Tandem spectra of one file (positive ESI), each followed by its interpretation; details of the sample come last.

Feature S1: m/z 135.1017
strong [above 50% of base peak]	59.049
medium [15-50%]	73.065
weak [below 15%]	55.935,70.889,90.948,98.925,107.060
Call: [M+H]+ of C6H14O3, probably Diglyme, COCCOCCOC. Likely class: Organooxygen compounds. (p = 0.73). Eluted at 3.3 min.
Structure candidates for C6H14O3 [M+H]+, most likely first: Diglyme, COCCOCCOC (0.73); none of these (0.27)
Fragment ions: 59.049 C3H7O+ (loss of C3H8O2); 73.065 C4H9O+ (loss of C2H6O2)

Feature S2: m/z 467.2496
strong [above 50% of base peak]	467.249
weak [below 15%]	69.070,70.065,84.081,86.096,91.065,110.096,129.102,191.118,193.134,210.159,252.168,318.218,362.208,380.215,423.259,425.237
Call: Ion formula probably C22H35N4O7+. (p = 0.66). Eluted at 3.4 min.
Structure candidates for C22H34N4O7 [M+H]+, most likely first: CC(=O)NC(CCCCN=c1ccn(CCCCC(NC(C)=O)C(=O)O)c(C)c1O)C(=O)O (0.11); none of these (0.89)
Fragment ions: 69.070 C5H9+; 70.065 C4H8N+; 84.081 C5H10N+; 86.096 C5H12N+; 110.096 C7H12N+; 129.102 C6H13N2O+; 191.118 C11H15N2O+; 193.134 C11H17N2O+; 318.218 C18H28N3O2+; 362.208 C19H28N3O4+; 423.259 C21H35N4O5+ (loss of CO2); 467.249 precursor

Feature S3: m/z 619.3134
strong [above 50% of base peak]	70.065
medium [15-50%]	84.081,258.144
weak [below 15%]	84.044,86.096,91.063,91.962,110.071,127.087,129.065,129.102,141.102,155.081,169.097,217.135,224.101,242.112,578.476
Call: Fragments with one fitting formula: 169.097 C8H13N2O2+, 155.081 C7H11N2O2+, 129.102 C6H13N2O+, 110.071 C5H8N3+, 86.096 C5H12N+, 84.081 C5H10N+, 84.044 C4H6NO+, 70.065 C4H8N+. Possible markers: 84.081 (lysine or pipecolate immonium), 70.065 (proline immonium). Eluted at 3.4 min.

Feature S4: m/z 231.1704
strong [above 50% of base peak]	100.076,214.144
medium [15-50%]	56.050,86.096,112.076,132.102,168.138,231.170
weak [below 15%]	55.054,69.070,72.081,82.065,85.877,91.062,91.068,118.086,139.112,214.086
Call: [M+H]+ of C11H22N2O3; a weak lead is 2-(5-aminopentanoylamino)-4-methylpentanoic acid, CC(C)CC(NC(=O)CCCCN)C(=O)O or something close to it. Likely class: Carboxylic acids and derivatives. (p = 0.56). Eluted at 3.4 min.
Structure candidates for C11H22N2O3 [M+H]+, most likely first: 2-(5-aminopentanoylamino)-4-methylpentanoic acid, CC(C)CC(NC(=O)CCCCN)C(=O)O (0.56); none of these (0.44)
Fragment ions: 55.054 C4H7+; 56.050 C3H6N+; 69.070 C5H9+; 72.081 C4H10N+; 86.096 C5H12N+; 100.076 C5H10NO+; 112.076 C6H10NO+; 118.086 C5H12NO2+; 132.102 C6H14NO2+ (loss of C5H9NO); 139.112 C9H15O+ (loss of C2H8N2O2); 168.138 C10H18NO+ (loss of CH5NO2); 214.144 C11H20NO3+ (loss of NH3); 231.170 precursor

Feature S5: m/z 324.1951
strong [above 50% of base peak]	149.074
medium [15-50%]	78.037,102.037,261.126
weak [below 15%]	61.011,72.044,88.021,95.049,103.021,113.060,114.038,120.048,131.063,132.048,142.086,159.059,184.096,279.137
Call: Ranked ion formulas (unconfirmed): C13H30N3O4S+ (score 0.32, explains 98%). Fragments with one fitting formula: 72.044 C3H6NO+. Eluted at 3.5 min.

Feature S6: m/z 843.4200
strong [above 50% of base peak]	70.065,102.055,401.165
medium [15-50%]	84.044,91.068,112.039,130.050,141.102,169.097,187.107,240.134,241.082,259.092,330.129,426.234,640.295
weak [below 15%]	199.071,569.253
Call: Ion formula probably C35H59N10O14+. This ion alone may not settle the call. (p = 0.81). Eluted at 3.5 min.
Fragment ions: 70.065 C4H8N+; 84.044 C4H6NO+; 102.055 C4H8NO2+; 112.039 C5H6NO2+; 130.050 C5H8NO3+; 141.102 C7H13N2O+; 169.097 C8H13N2O2+; 187.107 C8H15N2O3+; 199.071 C8H11N2O4+; 240.134 C11H18N3O3+; 241.082 C10H13N2O5+; 259.092 C10H15N2O6+; 569.253 C19H37N8O12+

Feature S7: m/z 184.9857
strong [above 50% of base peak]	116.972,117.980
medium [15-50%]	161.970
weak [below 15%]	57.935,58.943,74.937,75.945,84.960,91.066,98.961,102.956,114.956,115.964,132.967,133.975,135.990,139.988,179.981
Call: Reads as inorganic or metal-containing ion. (p = 0.80). Eluted at 3.5 min.

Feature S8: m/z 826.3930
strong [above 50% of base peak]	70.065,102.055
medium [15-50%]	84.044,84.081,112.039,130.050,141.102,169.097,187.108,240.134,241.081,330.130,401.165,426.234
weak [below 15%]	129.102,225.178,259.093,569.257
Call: Ion C35H56N9O14+, likely [M+H]+ of C35H55N9O14; structure open. (p = 0.83). Eluted at 3.6 min.
Structure candidates for C35H55N9O14 [M+H]+, most likely first: CC(=O)NC(CO)C(=O)NC(CCC(=O)O)C(=O)NC(C)C(=O)NC(C)C(=O)N1CCCC1C(=O)NC(C)C(=O)NC(C)C(=O)N1CCCC1C(=O)NC(C)C(=O)O (in silico) (0.21); none of these (0.79)
Fragment ions: 70.065 C4H8N+; 84.044 C4H6NO+; 84.081 C5H10N+; 102.055 C4H8NO2+; 112.039 C5H6NO2+; 129.102 C6H13N2O+; 130.050 C5H8NO3+; 141.102 C7H13N2O+; 169.097 C8H13N2O2+; 187.108 C8H15N2O3+; 240.134 C11H18N3O3+; 241.081 C10H13N2O5+

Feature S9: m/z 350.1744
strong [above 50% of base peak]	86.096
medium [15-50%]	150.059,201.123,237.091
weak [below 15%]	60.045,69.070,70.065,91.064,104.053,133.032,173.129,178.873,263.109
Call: [M+H]+ of C14H27N3O5S; a weak lead is Ile-Ser-Met, CCC(C)C(N)C(=O)NC(CO)C(=O)NC(CCSC)C(=O)O or something close to it. Likely class: Polypeptides. (p = 0.54). Eluted at 3.6 min.
Structure candidates for C14H27N3O5S [M+H]+, most likely first: Ile-Ser-Met, CCC(C)C(N)C(=O)NC(CO)C(=O)NC(CCSC)C(=O)O (0.54); none of these (0.46)
Fragment ions: 60.045 C2H6NO+; 69.070 C5H9+; 70.065 C4H8N+; 86.096 C5H12N+; 104.053 C4H10NS+; 133.032 C5H9O2S+; 150.059 C5H12NO2S+; 173.129 C8H17N2O2+; 201.123 C9H17N2O3+; 237.091 C8H17N2O4S+

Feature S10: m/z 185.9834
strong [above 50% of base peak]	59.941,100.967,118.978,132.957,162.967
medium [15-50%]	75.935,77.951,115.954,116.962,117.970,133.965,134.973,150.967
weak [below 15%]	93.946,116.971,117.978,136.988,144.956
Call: Reads as inorganic or metal-containing ion. (p = 0.80). Eluted at 3.6 min.

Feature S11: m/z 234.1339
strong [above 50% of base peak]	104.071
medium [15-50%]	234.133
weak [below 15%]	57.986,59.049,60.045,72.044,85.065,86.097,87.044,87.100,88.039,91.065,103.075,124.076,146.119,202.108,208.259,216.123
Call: [M+H]+ of C10H19NO5; best candidate, uncertain: Methyl pantothenate, COC(=O)CCNC(=O)C(O)C(C)(C)CO. Likely class: Carboxylic acids and derivatives. (p = 0.61). Eluted at 3.6 min.
Structure candidates for C10H19NO5 [M+H]+, most likely first: Methyl pantothenate, COC(=O)CCNC(=O)C(O)C(C)(C)CO (0.61); none of these (0.39)
Fragment ions: 60.045 C2H6NO+; 72.044 C3H6NO+; 85.065 C5H9O+; 86.097 C5H12N+; 87.044 C4H7O2+; 88.039 C3H6NO2+; 103.075 C5H11O2+; 104.071 C4H10NO2+; 124.076 C7H10NO+; 216.123 C10H18NO4+ (loss of H2O); 234.133 precursor

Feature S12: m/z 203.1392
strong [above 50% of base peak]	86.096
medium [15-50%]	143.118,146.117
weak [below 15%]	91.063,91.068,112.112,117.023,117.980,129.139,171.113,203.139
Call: [M+H]+ of C9H18N2O3; a weak lead is methyl (2S)-2-[(2-aminoacetyl)amino]-4-methylpentanoate, COC(=O)C(CC(C)C)NC(=O)CN or something close to it. Likely class: Carboxylic acids and derivatives. (p = 0.66). Eluted at 3.7 min.
Structure candidates for C9H18N2O3 [M+H]+, most likely first: methyl (2S)-2-[(2-aminoacetyl)amino]-4-methylpentanoate, COC(=O)C(CC(C)C)NC(=O)CN (0.66); methyl (2S,3S)-2-[(2-aminoacetyl)amino]-3-methylpentanoate, CCC(C)C(NC(=O)CN)C(=O)OC (0.03); none of these (0.31)
Fragment ions: 86.096 C5H12N+; 143.118 C7H15N2O+ (loss of C2H4O2); 146.117 C7H16NO2+ (loss of C2H3NO); 203.139 precursor

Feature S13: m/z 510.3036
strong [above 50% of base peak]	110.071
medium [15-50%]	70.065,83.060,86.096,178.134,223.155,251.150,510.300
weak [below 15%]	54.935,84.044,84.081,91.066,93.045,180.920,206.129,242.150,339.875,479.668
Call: Ion C23H40N7O6+, likely [M+H]+ of C23H39N7O6; structure open. A better scan would help confirm this. (p = 0.70). Eluted at 3.7 min.
Fragment ions: 70.065 C4H8N+; 83.060 C4H7N2+; 84.044 C4H6NO+; 84.081 C5H10N+; 86.096 C5H12N+; 93.045 C5H5N2+; 110.071 C5H8N3+; 178.134 C10H16N3+; 206.129 C11H16N3O+; 223.155 C11H19N4O+; 242.150 C11H20N3O3+; 251.150 C12H19N4O2+; 510.300 precursor

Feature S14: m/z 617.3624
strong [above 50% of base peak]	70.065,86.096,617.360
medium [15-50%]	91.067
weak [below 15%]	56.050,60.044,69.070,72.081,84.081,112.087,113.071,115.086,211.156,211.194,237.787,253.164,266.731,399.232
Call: Ion C26H49N8O9+, likely [M+H]+ of C26H48N8O9; structure open. (p = 0.77). Eluted at 3.8 min.
Fragment ions: 56.050 C3H6N+; 60.044 C2H6NO+; 69.070 C5H9+; 70.065 C4H8N+; 72.081 C4H10N+; 84.081 C5H10N+; 86.096 C5H12N+; 112.087 C5H10N3+; 113.071 C5H9N2O+; 115.086 C5H11N2O+; 211.156 C10H19N4O+; 253.164 C11H25O6+; 399.232 C16H35N2O9+; 617.360 precursor

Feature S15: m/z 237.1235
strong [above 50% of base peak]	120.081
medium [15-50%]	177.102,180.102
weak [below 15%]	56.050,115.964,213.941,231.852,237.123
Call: [M+H]+ of C12H16N2O3; probably methyl (2S)-2-[(2-aminoacetyl)amino]-3-phenylpropanoate, COC(=O)C(Cc1ccccc1)NC(=O)CN or a near isomer. Likely class: Carboxylic acids and derivatives. (p = 0.74). Eluted at 3.8 min.
Structure candidates for C12H16N2O3 [M+H]+, most likely first: methyl (2S)-2-[(2-aminoacetyl)amino]-3-phenylpropanoate, COC(=O)C(Cc1ccccc1)NC(=O)CN (0.74); none of these (0.26)
Fragment ions: 120.081 C8H10N+; 177.102 C10H13N2O+ (loss of C2H4O2); 180.102 C10H14NO2+ (loss of C2H3NO); 237.123 precursor

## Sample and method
Source: Mus musculus
Acquired on: Q Exactive
Material: ileum
Genotype: wild type
Extract: 70% methanol
Dataset: BAAT knockout mouse metabolome
Accession: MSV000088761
